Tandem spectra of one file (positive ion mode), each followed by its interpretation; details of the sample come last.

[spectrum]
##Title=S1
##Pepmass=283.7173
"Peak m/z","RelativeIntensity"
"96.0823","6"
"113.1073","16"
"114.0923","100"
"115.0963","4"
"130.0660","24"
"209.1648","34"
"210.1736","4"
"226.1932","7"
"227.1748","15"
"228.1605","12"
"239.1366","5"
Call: No annotation. tR 3.3 min.

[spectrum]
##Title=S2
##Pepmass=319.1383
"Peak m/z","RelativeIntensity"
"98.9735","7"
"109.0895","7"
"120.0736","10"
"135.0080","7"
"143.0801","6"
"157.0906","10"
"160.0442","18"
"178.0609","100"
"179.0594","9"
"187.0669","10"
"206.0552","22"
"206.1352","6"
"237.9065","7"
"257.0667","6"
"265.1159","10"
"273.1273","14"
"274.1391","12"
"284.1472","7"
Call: C15H19N4O4+; most likely C15H18N4O4 as [M+H]+. No structure assigned. Class: Carboxylic acids and derivatives. This scan alone may not settle the call. tR 3.8 min.
Assigned peaks: 178.0609 = C8H8N3O2+; 179.0594 = C12H7N2+; 206.0552 = C9H8N3O3+; 257.0667 = C12H9N4O3+

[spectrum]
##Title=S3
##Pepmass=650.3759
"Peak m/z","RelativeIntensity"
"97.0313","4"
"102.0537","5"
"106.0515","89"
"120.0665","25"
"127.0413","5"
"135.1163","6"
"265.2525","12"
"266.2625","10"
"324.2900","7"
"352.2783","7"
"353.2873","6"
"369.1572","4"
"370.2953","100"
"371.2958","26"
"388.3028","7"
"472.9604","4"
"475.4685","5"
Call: Best ion formula, uncertain: C31H56NO13+. tR 4.9 min.
Assigned peaks: 106.0515 = C3H8NO3+; 120.0665 = C4H10NO3+; 135.1163 = C10H15+; 265.2525 = C18H33O+; 324.2900 = C20H38NO2+; 353.2873 = C25H37O+; 370.2953 = C21H40NO4+

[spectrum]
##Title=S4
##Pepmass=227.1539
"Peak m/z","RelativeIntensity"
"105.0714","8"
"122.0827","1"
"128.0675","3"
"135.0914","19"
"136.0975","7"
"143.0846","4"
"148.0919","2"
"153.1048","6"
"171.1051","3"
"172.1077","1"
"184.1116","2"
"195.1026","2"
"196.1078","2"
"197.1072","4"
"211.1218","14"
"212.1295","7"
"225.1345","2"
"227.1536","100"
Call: C15H19N2+; most likely C15H18N2 as [M+H]+. No structure assigned. This scan alone may not settle the call. tR 5.0 min.
Assigned peaks: 105.0714 = C8H9+; 135.0914 = C8H11N2+; 143.0846 = C11H11+; 184.1116 = C13H14N+; 197.1072 = C13H13N2+; 211.1218 = C14H15N2+; 227.1536 = C15H19N2+ (precursor)

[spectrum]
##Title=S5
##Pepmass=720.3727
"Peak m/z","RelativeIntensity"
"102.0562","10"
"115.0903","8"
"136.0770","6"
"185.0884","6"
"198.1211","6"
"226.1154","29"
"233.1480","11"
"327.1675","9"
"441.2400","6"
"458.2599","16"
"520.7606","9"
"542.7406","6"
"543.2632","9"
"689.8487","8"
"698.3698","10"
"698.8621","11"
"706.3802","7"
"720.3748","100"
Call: Low-mass fragments fit 136.0770 C8H10NO+, 102.0562 C4H8NO2+. Often a marker: 136.0770 (tyrosine immonium); isomers are possible. tR 5.2 min.

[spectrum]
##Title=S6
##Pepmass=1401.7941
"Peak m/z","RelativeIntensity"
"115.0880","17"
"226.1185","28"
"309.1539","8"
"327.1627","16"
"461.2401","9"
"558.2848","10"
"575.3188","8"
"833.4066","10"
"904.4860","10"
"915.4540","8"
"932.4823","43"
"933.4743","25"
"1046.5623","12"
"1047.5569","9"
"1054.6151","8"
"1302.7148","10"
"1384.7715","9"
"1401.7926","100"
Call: Losses from the precursor: NH3 to 1384.7715. Low-mass fragments fit 115.0880 C5H11N2O+. tR 5.2 min.

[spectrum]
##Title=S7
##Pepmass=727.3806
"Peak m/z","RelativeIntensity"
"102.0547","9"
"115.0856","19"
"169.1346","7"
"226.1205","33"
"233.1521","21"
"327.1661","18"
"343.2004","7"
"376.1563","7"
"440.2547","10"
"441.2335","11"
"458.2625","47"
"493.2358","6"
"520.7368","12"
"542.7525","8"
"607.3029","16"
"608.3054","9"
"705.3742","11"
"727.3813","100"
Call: Low-mass fragments fit 115.0856 C5H11N2O+, 102.0547 C4H8NO2+. tR 5.3 min.

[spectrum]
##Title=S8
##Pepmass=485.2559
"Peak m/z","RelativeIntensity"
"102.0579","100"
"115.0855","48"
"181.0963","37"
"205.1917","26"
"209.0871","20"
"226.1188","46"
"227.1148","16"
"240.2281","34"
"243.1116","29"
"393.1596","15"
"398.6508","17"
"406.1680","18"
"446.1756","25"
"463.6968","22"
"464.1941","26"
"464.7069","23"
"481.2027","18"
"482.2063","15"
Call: Low-mass fragments fit 115.0855 C5H11N2O+. tR 5.3 min.

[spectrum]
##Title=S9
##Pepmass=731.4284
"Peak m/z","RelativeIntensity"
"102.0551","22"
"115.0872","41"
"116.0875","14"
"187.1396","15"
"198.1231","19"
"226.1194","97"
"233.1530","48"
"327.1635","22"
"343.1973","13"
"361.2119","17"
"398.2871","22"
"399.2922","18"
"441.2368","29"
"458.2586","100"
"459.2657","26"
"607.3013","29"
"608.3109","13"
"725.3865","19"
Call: Low-mass fragments fit 115.0872 C5H11N2O+, 102.0551 C4H8NO2+. tR 5.5 min.

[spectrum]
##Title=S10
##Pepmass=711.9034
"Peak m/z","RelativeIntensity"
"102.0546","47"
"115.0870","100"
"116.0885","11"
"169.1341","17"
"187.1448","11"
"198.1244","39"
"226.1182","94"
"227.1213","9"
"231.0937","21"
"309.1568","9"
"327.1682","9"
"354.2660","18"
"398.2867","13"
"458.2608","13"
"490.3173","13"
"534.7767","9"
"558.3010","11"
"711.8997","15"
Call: Low-mass fragments fit 115.0870 C5H11N2O+, 102.0546 C4H8NO2+. tR 5.6 min.

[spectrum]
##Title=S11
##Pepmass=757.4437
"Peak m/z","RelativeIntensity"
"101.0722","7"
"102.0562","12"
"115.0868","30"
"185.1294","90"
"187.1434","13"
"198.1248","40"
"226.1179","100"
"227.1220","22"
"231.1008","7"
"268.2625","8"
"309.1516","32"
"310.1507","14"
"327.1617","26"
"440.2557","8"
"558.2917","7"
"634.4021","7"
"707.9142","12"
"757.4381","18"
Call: Low-mass fragments fit 115.0868 C5H11N2O+, 102.0562 C4H8NO2+, 101.0722 C4H9N2O+. tR 5.8 min.

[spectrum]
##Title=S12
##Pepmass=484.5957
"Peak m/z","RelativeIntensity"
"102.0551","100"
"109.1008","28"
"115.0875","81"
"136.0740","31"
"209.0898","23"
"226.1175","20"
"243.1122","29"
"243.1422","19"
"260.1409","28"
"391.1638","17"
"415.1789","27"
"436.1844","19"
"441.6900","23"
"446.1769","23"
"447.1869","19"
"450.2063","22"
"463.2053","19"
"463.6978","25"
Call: Low-mass fragments fit 115.0875 C5H11N2O+, 102.0551 C4H8NO2+. tR 5.8 min.

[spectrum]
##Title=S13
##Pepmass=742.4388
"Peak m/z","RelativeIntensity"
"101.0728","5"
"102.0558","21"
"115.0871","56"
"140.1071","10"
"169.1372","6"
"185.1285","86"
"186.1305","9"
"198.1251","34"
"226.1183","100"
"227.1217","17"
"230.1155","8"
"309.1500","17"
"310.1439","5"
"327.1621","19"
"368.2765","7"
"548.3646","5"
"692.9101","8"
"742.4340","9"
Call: Low-mass fragments fit 115.0871 C5H11N2O+, 102.0558 C4H8NO2+. tR 6.0 min.

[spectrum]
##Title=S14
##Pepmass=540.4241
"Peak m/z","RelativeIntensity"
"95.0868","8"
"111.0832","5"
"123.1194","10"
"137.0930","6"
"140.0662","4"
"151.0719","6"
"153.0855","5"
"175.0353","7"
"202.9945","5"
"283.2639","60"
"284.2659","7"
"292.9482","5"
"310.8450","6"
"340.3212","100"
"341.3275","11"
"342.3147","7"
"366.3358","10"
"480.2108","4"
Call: C31H58NO6+; most likely C31H57NO6 as [M+H]+. No structure assigned. Class: Fatty Acyls. tR 6.8 min.
Candidates for C31H57NO6 [M+H]+, with the chance of each: 23% CCCCCCCCCCCCCCCC(=O)OCCN1C(C)(C)CC(OC(=O)CCC(=O)O)CC1(C)C (in silico); 77% something else
Assigned peaks: 95.0868 = C7H11+; 283.2639 = C18H35O2+; 340.3212 = C21H42NO2+; 366.3358 = C23H44NO2+

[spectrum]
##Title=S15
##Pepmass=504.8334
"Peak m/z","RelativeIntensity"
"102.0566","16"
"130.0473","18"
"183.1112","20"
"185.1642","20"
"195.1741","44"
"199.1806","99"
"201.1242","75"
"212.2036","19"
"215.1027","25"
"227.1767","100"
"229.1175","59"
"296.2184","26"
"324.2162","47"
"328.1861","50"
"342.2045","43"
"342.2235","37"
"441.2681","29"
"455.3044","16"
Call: Low-mass fragments fit 102.0566 C4H8NO2+. tR 7.4 min.

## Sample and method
Sample origin: Bacillus subtilis
Instrument: maXis
Sample metadata: strain: EA-CB0015; genotype: morphotype T
Title: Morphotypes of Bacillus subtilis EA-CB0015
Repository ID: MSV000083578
